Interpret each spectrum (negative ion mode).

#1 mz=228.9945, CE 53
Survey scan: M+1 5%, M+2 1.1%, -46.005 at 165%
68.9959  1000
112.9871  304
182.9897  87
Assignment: Ion formula probably C4H3F6O4-. (p = 0.84). RT = 303 s.
Annotated peaks: 68.9959 = CF3-; 182.9897 = C3HF6O2- (CH2O2 lost)

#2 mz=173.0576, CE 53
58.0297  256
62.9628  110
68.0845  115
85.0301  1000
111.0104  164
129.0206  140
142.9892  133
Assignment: Ion formula probably C6H9N2O4-. (p = 0.78) The spectrum may be mixed. RT = 310 s.
Annotated peaks: 58.0297 = C2H4NO-; 85.0301 = C4H5O2- (C2H4N2O2 lost)

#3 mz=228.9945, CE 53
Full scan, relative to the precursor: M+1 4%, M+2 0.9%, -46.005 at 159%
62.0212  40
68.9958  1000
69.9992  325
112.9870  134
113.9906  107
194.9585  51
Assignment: Composition C4H3F6O4-; not identified further. This scan alone may not settle the call. (p = 0.97). RT = 306 s.
Annotated peaks: 68.9958 = CF3-

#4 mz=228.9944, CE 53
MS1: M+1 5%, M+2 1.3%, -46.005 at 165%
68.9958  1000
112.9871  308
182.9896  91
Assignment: Ion formula probably C4H3F6O4-. (p = 0.84). RT = 326 s.
Annotated peaks: 68.9958 = CF3-; 182.9896 = C3HF6O2- (CH2O2 lost)

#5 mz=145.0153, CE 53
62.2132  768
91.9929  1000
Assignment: Reads as inorganic or metal-containing ion. This scan alone may not settle the call. (p = 0.78) The spectrum may be mixed. RT = 323 s

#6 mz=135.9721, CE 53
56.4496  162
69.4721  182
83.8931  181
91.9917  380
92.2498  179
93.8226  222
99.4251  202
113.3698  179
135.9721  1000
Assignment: Reads as inorganic or metal-containing ion. This scan alone may not settle the call. (p = 0.78). RT = 313 s

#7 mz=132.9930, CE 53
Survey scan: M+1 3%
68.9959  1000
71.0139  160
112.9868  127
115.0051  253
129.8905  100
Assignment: Neutral losses: HF to 112.9868. Small ions: 71.0139 C3H3O2-. RT = 313 s

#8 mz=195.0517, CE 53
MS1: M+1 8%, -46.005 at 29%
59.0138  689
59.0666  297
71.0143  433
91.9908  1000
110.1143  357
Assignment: Ion formula probably C6H11O7-. This scan alone may not settle the call. (p = 0.78). RT = 323 s.
Annotated peaks: 59.0138 = C2H3O2-; 71.0143 = C3H3O2-

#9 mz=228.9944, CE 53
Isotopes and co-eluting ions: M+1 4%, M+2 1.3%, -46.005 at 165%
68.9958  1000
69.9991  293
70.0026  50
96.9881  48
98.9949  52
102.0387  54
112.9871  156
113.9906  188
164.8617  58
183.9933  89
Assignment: Composition C4H3F6O4-; not identified further. Likely class: Organooxygen compounds. This scan alone may not settle the call. (p = 0.96). RT = 329 s.
Annotated peaks: 68.9958 = CF3-

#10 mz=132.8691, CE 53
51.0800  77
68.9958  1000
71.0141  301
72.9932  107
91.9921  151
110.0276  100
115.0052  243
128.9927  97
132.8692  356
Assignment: Unknown. The spectrum may be mixed. RT = 317 s

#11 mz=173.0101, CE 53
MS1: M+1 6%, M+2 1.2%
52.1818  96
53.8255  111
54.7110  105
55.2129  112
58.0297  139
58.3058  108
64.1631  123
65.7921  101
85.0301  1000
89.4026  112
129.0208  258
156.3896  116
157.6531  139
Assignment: Ion C6H5O6-, likely [M-H]- of C6H6O6; structure open. RT = 309 s

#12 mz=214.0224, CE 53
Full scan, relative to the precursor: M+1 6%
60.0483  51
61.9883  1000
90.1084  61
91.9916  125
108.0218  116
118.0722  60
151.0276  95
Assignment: No confident match or formula. RT = 304 s

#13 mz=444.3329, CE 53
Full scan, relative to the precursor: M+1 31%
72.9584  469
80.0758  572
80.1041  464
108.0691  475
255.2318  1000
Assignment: Ion formula probably C24H46NO6-. Some main peaks are unassigned, so the spectrum may be mixed. RT = 317 s

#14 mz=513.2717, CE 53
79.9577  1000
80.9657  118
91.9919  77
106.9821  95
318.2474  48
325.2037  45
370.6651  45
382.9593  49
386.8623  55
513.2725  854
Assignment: Ion C26H42NO7S-, likely [M-H]- of C26H43NO7S; structure open. What was isolated is the M+1 isotope of that ion. (p = 0.89). RT = 310 s

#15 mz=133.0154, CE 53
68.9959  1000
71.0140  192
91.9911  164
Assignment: Ion formula probably C5HN4O-. This scan alone may not settle the call. Some main peaks are unassigned, so the spectrum may be mixed. The spectrum may be mixed. RT = 313 s

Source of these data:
Acquired on: Thermo Q Exactive Orbitrap
Run type: pooled QC
This injection: treatment group: Quality Control; material: Duodenum; sample source: Quality Control; chromatography: HILIC; Merck SeQuant ZIC-HILIC (150 x 2.1 mm, 5 µm)
Study: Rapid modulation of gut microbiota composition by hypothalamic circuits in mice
